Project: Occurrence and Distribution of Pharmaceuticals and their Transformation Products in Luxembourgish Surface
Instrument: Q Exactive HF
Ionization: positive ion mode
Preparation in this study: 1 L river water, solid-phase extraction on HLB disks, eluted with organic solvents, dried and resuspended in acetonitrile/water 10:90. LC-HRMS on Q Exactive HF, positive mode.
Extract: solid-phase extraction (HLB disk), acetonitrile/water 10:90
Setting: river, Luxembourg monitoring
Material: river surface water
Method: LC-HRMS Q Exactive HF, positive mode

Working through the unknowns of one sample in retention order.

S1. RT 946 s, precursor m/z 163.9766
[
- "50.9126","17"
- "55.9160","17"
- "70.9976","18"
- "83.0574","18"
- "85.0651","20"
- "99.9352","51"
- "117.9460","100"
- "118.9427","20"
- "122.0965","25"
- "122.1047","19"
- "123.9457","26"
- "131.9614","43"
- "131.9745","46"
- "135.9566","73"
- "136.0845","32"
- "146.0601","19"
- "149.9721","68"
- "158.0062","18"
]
Reads as inorganic or metal-containing ion. This scan alone may not settle the call.

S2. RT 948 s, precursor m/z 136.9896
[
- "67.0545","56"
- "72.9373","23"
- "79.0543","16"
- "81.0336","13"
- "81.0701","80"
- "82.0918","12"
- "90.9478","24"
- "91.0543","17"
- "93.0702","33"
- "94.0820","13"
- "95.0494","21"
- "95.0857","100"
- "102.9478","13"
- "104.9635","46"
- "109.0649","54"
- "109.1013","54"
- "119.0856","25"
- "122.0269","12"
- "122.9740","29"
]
Likely iron adduct ion: FeC2H9O3+. This scan alone may not settle the call.

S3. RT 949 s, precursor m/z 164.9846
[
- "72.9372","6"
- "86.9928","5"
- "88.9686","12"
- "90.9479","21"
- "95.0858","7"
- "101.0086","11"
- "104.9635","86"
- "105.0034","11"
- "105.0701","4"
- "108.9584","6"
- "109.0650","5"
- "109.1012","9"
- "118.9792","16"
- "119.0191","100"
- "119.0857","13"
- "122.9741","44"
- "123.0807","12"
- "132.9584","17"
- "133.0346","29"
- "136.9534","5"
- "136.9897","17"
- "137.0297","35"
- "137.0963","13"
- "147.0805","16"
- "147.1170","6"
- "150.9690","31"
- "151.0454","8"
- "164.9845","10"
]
Likely iron adduct ion: FeC3H9O4+. This scan alone may not settle the call.

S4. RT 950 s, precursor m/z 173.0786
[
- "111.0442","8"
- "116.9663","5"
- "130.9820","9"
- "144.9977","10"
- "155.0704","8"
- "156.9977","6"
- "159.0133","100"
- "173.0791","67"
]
Best ion formula, uncertain: C6H14NaO4+. Another ion of the same compound would help confirm this. Some main peaks are unassigned, so the spectrum may be mixed.

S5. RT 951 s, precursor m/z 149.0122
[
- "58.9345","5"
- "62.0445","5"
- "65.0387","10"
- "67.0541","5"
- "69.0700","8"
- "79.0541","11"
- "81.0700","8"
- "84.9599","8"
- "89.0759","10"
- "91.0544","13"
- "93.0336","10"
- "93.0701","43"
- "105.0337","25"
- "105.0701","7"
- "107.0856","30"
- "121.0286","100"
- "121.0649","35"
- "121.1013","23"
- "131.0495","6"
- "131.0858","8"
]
No annotation.

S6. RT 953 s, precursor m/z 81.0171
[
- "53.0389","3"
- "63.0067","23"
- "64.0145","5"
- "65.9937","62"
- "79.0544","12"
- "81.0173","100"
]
Mass differences fit H2O to 63.0067.

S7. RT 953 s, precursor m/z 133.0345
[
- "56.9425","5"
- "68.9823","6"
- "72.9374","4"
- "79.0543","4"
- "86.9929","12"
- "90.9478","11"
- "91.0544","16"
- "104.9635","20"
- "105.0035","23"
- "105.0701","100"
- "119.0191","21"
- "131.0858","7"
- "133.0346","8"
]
Likely magnesium adduct ion: MgC3H9O4+. This scan alone may not settle the call.

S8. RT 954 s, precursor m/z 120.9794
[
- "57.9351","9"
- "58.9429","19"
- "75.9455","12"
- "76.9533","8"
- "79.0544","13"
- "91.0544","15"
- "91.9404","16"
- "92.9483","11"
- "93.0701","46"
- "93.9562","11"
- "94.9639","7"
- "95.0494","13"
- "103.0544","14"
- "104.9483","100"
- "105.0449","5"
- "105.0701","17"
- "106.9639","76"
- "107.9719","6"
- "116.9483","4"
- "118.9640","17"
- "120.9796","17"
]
Likely nickel adduct ion: NiC2H7O2+.

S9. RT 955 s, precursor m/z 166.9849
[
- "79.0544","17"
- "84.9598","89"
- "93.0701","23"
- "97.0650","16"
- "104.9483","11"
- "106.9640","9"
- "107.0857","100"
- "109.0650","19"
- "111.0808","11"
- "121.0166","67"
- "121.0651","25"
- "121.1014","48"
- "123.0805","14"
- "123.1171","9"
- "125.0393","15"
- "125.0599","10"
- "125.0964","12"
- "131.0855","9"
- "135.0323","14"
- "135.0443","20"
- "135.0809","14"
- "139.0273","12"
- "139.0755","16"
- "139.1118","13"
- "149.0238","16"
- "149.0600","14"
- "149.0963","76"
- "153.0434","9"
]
Unassigned.

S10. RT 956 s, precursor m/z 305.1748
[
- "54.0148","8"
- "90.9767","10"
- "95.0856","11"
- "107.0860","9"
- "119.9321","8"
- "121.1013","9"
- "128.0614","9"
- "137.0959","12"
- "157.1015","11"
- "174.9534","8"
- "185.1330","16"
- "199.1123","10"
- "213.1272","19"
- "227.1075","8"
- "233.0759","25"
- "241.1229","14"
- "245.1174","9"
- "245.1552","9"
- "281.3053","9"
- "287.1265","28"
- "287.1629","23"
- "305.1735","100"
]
Best ion formula, uncertain: C18H25O4+.
Peak assignments: m/z 305.1735 precursor; m/z 287.1629 C18H23O3+; m/z 245.1552 C16H21O2+; m/z 245.1174 C15H17O3+; m/z 241.1229 C16H17O2+; m/z 227.1075 C15H15O2+; m/z 213.1272 C15H17O+; m/z 199.1123 C14H15O+; m/z 185.1330 C14H17+; m/z 157.1015 C12H13+; m/z 137.0959 C9H13O+; m/z 128.0614 C10H8+•; m/z 121.1013 C9H13+; m/z 107.0860 C8H11+; m/z 95.0856 C7H11+

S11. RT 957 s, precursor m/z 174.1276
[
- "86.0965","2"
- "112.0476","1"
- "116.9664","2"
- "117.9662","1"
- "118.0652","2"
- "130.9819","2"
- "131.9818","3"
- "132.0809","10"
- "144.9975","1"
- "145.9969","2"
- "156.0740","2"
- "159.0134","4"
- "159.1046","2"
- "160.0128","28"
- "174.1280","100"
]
Composition C12H16N+; not identified further. This scan alone may not settle the call.

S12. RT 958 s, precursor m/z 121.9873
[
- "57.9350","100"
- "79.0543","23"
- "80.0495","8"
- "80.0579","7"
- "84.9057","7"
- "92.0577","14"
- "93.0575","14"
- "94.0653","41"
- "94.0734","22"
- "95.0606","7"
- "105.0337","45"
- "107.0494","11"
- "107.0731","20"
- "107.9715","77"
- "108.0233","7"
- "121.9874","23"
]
Unassigned.

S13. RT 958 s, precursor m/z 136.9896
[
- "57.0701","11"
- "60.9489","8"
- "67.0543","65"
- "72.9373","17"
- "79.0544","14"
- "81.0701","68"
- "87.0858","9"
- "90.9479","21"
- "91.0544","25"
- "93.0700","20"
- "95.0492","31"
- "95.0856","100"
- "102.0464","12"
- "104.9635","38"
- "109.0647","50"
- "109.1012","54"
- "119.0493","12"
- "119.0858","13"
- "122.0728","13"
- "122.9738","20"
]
Likely iron adduct ion: FeC2H9O3+. This scan alone may not settle the call.

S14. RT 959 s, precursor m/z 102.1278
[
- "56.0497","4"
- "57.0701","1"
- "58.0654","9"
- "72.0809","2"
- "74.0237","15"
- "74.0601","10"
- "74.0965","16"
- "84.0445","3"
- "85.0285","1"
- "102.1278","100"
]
C6H16N+; most likely C6H15N as [M+H]+. No structure assigned.

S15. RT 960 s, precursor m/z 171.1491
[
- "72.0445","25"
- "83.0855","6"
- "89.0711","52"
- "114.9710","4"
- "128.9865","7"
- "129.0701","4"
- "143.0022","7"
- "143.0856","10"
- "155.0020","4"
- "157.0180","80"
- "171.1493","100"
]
Best ion formula, uncertain: C9H19N2O+.

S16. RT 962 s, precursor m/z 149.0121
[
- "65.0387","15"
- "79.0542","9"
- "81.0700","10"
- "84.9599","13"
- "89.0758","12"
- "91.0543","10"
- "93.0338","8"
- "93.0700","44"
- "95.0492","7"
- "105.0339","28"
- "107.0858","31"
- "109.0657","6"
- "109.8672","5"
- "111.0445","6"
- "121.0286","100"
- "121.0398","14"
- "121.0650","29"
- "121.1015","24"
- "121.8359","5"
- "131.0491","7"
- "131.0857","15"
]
Unknown.

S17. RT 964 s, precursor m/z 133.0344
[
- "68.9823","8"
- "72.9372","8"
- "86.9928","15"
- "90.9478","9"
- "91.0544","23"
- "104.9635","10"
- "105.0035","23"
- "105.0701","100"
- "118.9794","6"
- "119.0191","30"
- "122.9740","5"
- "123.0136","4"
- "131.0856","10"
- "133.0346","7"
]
Likely magnesium adduct ion: MgC3H9O4+. This scan alone may not settle the call.

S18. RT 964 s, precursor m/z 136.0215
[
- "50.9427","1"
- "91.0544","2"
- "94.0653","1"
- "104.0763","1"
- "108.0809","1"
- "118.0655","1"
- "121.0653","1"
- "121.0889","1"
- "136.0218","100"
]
Best ion formula, uncertain: C7H6NS+.

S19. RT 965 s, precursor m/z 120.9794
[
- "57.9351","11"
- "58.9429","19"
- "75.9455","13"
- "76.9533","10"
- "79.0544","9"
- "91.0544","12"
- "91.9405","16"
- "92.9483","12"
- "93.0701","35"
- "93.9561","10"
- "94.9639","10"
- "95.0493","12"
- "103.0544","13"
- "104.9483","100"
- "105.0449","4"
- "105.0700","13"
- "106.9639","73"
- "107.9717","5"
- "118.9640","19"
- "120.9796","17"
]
Reads as inorganic or metal-containing ion.
